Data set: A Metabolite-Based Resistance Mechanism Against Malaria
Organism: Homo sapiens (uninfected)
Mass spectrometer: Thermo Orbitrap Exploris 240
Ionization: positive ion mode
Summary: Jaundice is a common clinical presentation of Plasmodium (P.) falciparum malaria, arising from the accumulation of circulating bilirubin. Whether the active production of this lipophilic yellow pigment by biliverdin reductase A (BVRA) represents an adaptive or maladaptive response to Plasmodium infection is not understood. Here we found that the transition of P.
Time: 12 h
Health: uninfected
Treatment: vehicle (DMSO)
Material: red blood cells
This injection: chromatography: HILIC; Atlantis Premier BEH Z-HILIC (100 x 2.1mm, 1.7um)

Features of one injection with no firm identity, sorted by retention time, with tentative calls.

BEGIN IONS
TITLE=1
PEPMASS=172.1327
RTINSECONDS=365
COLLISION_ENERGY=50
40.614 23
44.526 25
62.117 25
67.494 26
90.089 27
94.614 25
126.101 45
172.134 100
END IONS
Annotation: Ion formula C9H18NO2+; adduct and structure open. This scan alone may not settle the call. Some main peaks are unassigned, so the spectrum may be mixed.

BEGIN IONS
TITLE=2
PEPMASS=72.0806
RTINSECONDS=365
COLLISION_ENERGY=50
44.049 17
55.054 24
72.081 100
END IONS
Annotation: C4H10N+; most likely C4H9N as [M+H]+. No structure assigned. Confidence 0.88.
Possible structures for C4H9N [M+H]+ (probability): 0.34 Pyrrolidine, C1CCNC1; 0.03 butan-1-imine, CCCC=N; 0.63 something else
Assigned peaks: m/z 72.081 precursor; m/z 55.054 C4H7+ loss of NH3; m/z 44.049 C2H6N+ loss of C2H4

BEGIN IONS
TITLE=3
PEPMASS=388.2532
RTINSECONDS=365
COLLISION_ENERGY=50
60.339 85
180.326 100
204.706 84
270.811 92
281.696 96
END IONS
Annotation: Tentative composition C16H38NO9+. This scan alone may not settle the call. Some main peaks are unassigned, so the spectrum may be mixed.

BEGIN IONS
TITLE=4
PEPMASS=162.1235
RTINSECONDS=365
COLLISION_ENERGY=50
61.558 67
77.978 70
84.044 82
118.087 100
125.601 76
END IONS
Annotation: Tentative composition C6H16N3O2+. Some main peaks are unassigned, so the spectrum may be mixed.

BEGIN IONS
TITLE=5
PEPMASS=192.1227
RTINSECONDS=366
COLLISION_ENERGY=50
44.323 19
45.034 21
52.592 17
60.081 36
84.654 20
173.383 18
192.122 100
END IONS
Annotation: Ion formula C8H18NO4+; adduct and structure open.

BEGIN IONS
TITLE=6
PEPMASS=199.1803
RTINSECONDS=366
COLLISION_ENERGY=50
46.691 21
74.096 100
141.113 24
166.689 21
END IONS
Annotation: C11H23N2O+; most likely C11H22N2O as [M+H]+. No structure assigned. This scan alone may not settle the call. Confidence 0.86.
Possible structures for C11H22N2O [M+H]+ (probability): 0.36 3-cyclohexyl-1,1-diethylurea, CCN(CC)C(=O)NC1CCCCC1; 0.64 something else
Assigned peaks: m/z 74.096 C4H12N+

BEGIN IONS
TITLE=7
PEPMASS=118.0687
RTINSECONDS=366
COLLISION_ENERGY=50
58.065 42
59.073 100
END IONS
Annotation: Tentative composition C5H12NS+. Confidence 0.59. The spectrum may be mixed.
Assigned peaks: m/z 58.065 C3H8N+ loss of C2H4S

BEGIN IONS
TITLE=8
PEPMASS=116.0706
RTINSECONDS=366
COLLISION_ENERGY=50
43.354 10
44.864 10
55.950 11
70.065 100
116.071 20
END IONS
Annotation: [M+H]+ of C5H9NO2, probably Proline, O=C(O)C1CCCN1. Class: Carboxylic acids and derivatives. This scan alone may not settle the call. Confidence 0.89.
Possible structures for C5H9NO2 [M+H]+ (probability): 0.89 Proline, O=C(O)C1CCCN1; 0.11 something else
Assigned peaks: m/z 116.071 precursor; m/z 70.065 C4H8N+ pyrrolinium (proline/pyrrolidine immonium)

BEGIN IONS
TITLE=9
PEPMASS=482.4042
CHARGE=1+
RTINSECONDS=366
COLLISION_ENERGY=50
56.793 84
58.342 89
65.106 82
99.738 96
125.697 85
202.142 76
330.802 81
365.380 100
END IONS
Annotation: Tentative composition C25H56NO7+. This scan alone may not settle the call. Some main peaks are unassigned, so the spectrum may be mixed.

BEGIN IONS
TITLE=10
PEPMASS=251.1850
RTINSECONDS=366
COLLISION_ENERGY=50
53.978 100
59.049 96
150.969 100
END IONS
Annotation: Tentative composition C12H27O5+. This scan alone may not settle the call. Some main peaks are unassigned, so the spectrum may be mixed.

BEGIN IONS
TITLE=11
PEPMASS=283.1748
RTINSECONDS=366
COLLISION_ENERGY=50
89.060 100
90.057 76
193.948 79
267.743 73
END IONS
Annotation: [M+H]+ of C12H26O7; a weak lead is Hexaethylene glycol, OCCOCCOCCOCCOCCOCCO or something close to it. Some main peaks are unassigned, so the spectrum may be mixed.

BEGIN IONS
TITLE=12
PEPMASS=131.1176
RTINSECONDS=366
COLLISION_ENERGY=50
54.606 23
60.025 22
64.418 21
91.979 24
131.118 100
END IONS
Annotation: Ion formula C6H15N2O+; adduct and structure open. This scan alone may not settle the call.

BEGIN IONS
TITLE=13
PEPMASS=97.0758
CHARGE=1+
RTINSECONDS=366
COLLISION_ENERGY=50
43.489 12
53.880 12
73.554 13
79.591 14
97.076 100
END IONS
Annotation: Ion formula C5H9N2+; adduct and structure open. This scan alone may not settle the call.

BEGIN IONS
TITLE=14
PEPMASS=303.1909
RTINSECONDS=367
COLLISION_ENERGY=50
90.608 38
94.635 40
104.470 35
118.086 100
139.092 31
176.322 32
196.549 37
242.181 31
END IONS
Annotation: Ion formula C14H27N2O5+; adduct and structure open. This scan alone may not settle the call. Some main peaks are unassigned, so the spectrum may be mixed.

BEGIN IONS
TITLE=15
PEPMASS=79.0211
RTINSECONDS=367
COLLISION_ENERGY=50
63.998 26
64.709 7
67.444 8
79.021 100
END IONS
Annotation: [M+H]+ of C2H6OS; best candidate, uncertain: Dimethyl sulfoxide, C[S+](C)[O-]. This scan alone may not settle the call. Confidence 0.63.
Possible structures for C2H6OS [M+H]+ (probability): 0.63 Dimethyl sulfoxide, C[S+](C)[O-]; 0.16 2-Mercaptoethanol, OCCS; 0.21 something else

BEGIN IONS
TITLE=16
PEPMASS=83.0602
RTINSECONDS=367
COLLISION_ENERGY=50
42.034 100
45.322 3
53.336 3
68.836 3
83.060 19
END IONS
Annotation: Ion formula C4H7N2+; adduct and structure open. This scan alone may not settle the call. Confidence 0.98.
Assigned peaks: m/z 83.060 precursor; m/z 42.034 C2H4N+ loss of C2H3N

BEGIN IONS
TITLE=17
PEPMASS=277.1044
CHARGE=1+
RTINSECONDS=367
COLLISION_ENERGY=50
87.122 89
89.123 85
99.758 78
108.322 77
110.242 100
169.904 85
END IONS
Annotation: Tentative composition C10H22KO6+. Another ion of the same compound would help confirm this. Some main peaks are unassigned, so the spectrum may be mixed.

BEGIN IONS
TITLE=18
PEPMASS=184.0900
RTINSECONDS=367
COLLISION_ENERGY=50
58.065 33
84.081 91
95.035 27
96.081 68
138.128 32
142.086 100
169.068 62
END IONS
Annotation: Ion formula C8H14N3S+; adduct and structure open. This scan alone may not settle the call. Confidence 0.90. The spectrum may be mixed.
Assigned peaks: m/z 169.068 C7H11N3S+•; m/z 96.081 C6H10N+ loss of C2H4N2S; m/z 84.081 C5H10N+; m/z 58.065 C3H8N+

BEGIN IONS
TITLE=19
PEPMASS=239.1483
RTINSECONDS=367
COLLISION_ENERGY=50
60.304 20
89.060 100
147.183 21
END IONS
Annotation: C10H23O6+; most likely C10H22O6 as [M+H]+. No structure assigned. This scan alone may not settle the call. Confidence 0.73.
Possible structures for C10H22O6 [M+H]+ (probability): 0.42 pentaethylene glycol, OCCOCCOCCOCCOCCO; 0.58 something else
Assigned peaks: m/z 89.060 C4H9O2+

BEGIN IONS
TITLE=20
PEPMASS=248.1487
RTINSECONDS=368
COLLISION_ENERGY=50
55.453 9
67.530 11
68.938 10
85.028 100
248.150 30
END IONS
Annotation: Ion formula C11H22NO5+; adduct and structure open. This scan alone may not settle the call. Confidence 0.97.
Assigned peaks: m/z 248.150 precursor; m/z 85.028 C4H5O2+

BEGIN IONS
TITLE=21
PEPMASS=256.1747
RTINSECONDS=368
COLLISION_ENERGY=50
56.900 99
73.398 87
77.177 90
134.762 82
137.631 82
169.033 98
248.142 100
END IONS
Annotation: Tentative composition C10H26NO6+. Another ion of the same compound would help confirm this. Some main peaks are unassigned, so the spectrum may be mixed.

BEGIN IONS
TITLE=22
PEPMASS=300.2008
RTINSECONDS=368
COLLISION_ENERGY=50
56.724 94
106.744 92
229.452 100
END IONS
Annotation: Tentative composition C12H30NO7+. This scan alone may not settle the call. Some main peaks are unassigned, so the spectrum may be mixed.

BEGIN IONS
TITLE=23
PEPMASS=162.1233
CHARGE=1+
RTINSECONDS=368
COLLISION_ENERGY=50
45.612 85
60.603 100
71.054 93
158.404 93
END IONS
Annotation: Ion formula C6H16N3O2+; adduct and structure open. This scan alone may not settle the call. Some main peaks are unassigned, so the spectrum may be mixed.

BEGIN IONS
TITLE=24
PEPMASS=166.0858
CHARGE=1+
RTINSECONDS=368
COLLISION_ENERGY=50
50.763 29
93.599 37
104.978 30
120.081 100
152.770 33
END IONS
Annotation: Ion formula C9H12NO2+; adduct and structure open. This scan alone may not settle the call. Some main peaks are unassigned, so the spectrum may be mixed.

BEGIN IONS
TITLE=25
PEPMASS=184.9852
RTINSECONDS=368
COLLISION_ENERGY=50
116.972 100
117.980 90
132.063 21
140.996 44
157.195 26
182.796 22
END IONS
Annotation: Likely inorganic or metal-containing ion. This scan alone may not settle the call. Confidence 0.78.

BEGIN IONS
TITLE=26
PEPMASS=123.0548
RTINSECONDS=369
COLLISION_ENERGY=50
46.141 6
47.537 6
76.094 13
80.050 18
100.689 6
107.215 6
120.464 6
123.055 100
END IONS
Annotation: Ion formula C6H7N2O+; adduct and structure open. This scan alone may not settle the call.

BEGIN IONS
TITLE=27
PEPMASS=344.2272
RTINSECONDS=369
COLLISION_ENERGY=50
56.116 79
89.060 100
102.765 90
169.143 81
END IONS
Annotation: Tentative composition C14H34NO8+. This scan alone may not settle the call. Some main peaks are unassigned, so the spectrum may be mixed.

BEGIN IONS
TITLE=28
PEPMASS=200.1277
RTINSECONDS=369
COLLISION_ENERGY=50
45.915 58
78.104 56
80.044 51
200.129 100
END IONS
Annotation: Tentative composition C10H18NO3+. Some main peaks are unassigned, so the spectrum may be mixed.

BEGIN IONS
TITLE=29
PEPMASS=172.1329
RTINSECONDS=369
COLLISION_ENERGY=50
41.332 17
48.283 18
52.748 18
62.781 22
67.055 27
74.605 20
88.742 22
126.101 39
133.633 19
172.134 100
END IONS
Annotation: Ion formula C9H18NO2+; adduct and structure open. This scan alone may not settle the call. Some main peaks are unassigned, so the spectrum may be mixed.
